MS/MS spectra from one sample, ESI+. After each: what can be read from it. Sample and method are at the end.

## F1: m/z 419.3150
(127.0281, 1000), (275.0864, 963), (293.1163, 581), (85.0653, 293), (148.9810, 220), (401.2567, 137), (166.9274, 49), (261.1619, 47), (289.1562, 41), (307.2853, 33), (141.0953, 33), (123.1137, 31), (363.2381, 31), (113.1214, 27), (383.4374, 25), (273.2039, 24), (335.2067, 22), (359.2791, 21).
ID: Ion formula C26H43O4+; adduct and structure open. A better scan would help confirm this. Much of the strong signal is not assigned to this ion. RT 807 s.

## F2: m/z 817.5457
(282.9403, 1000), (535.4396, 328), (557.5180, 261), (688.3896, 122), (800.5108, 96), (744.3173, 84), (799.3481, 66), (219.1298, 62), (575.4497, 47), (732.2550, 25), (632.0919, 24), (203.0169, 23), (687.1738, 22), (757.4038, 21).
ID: Best ion formula, uncertain: C48H73N4O7+. This ion alone may not settle the call. Much of the strong signal is not assigned to this ion. RT 809 s.

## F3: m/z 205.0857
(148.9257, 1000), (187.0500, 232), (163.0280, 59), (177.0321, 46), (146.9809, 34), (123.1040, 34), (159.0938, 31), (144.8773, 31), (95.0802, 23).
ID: Best ion formula, uncertain: C12H13O3+. A better scan would help confirm this. Much of the strong signal is not assigned to this ion. RT 816 s.

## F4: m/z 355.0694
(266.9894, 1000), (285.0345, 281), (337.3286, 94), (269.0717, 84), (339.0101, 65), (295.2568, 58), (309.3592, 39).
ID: Likely siloxane background ion. A better scan would help confirm this. RT 819 s.

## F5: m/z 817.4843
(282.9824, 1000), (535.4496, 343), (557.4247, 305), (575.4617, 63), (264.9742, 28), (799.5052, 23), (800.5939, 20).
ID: A weak lead: PI 31:1, C40H75O13P, [M+Na]+. A better scan would help confirm this. RT 822 s.
Peak formulas, by exact mass: 282.9824 C5H9NaO10P+

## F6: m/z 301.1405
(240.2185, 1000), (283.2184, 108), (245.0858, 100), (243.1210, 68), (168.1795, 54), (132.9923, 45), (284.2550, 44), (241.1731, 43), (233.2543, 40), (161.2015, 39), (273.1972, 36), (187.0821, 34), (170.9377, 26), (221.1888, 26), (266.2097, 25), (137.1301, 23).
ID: Best ion formula, uncertain: C16H22NaO4+. A better scan would help confirm this. RT 824 s.

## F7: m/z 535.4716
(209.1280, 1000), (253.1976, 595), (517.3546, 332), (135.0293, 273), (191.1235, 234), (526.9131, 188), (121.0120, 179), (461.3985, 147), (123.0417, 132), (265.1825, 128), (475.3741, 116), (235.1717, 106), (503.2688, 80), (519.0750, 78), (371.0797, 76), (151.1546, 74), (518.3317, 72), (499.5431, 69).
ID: Best ion formula, uncertain: C34H63O4+. A better scan would help confirm this. RT 825 s.

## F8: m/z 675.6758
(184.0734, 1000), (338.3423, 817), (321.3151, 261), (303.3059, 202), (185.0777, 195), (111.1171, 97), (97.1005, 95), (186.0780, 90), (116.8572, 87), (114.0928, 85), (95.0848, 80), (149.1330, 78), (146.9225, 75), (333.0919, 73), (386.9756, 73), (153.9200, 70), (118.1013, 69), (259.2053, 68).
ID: Possibly a dimer of the ion at 338.3423. By mass alone: 149.1330 C11H17+, 111.1171 C8H15+. RT 828 s.

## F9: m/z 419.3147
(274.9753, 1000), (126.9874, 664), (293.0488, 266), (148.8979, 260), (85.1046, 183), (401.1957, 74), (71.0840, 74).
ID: Ion formula C26H43O4+; adduct and structure open. A better scan would help confirm this. Much of the strong signal is not assigned to this ion. RT 831 s.

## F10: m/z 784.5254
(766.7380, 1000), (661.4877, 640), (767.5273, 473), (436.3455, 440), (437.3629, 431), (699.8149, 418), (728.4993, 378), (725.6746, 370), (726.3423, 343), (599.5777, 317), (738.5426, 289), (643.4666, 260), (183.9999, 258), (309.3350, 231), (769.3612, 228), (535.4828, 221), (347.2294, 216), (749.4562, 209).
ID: Best ion formula, uncertain: C48H70N3O6+. This ion alone may not settle the call. RT 845 s.

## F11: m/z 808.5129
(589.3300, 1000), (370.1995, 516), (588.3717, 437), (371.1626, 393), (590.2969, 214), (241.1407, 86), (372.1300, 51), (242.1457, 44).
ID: Best ion formula, uncertain: C48H69N3NaO6+. What was isolated is the M+2 isotope of that ion. RT 847 s.

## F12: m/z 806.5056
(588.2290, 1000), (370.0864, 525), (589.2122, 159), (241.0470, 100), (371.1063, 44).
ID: Best ion formula, uncertain: C48H69N3NaO6+. A better scan would help confirm this. Much of the strong signal is not assigned to this ion. RT 854 s.

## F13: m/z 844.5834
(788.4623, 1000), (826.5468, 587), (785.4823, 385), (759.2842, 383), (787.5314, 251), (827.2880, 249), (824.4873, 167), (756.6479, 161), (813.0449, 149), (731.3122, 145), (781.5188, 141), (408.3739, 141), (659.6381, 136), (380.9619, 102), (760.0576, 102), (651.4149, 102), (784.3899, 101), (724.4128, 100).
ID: Best ion formula, uncertain: C49H83NO8P+. Much of the strong signal is not assigned to this ion. RT 857 s.

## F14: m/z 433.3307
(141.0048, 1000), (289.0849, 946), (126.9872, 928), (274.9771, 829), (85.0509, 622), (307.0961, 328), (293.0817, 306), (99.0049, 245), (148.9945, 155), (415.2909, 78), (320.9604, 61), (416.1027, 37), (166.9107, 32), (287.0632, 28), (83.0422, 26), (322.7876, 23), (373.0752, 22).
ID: Best ion formula, uncertain: C27H45O4+. A better scan would help confirm this. Much of the strong signal is not assigned to this ion. RT 859 s.

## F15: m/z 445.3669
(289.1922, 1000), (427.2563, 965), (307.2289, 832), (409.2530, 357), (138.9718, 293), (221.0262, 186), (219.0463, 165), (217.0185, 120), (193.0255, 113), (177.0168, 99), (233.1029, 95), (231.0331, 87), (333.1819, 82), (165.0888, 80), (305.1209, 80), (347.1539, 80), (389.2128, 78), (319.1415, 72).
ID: Best ion formula, uncertain: C29H49O3+. A better scan would help confirm this. Much of the strong signal is not assigned to this ion. RT 860 s.

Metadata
Species: Homo sapiens
MS platform: LTQ Velos ETD
Study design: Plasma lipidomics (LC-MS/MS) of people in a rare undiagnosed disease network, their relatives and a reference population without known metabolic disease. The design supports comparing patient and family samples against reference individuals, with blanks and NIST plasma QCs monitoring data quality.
Material: blood plasma
Clinical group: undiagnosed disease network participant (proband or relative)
Method: LC-MS/MS lipidomics positive mode
Study: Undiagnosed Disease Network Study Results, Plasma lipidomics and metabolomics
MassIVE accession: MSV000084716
